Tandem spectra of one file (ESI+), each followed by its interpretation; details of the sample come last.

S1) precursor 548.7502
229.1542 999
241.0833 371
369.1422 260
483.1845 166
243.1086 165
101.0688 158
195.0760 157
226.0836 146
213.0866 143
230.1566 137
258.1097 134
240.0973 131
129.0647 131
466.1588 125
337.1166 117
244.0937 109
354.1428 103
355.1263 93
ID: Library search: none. No formula scored well. Fragments with one fitting formula: 101.0688 C4H9N2O+. tR 3.2 min.

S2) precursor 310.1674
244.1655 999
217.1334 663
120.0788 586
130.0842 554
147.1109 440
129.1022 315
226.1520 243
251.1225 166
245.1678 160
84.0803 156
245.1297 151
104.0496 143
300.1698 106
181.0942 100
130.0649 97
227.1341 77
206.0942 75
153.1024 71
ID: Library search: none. No formula scored well. Fragments with one fitting formula: 153.1024 C8H13N2O+, 130.0649 C9H8N+, 129.1022 C6H13N2O+, 104.0496 C7H6N+, 84.0803 C5H10N+. Possible markers: 84.0803 (lysine or pipecolate immonium). tR 3.2 min.

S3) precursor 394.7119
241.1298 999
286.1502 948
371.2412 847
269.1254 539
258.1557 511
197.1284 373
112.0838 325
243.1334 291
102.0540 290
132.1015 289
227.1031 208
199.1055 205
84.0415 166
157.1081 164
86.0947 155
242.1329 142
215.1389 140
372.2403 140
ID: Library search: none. No formula scored well. Fragments with one fitting formula: 102.0540 C4H8NO2+, 86.0947 C5H12N+. Possible markers: 86.0947 (leucine or isoleucine immonium). tR 3.2 min.

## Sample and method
Organism or sample type: Staphylococcus aureus
Acquired on: impact
Time: 5.25 h
Medium: CA-MHB
Method: positive polarity, MS2
Strain: D592
Study: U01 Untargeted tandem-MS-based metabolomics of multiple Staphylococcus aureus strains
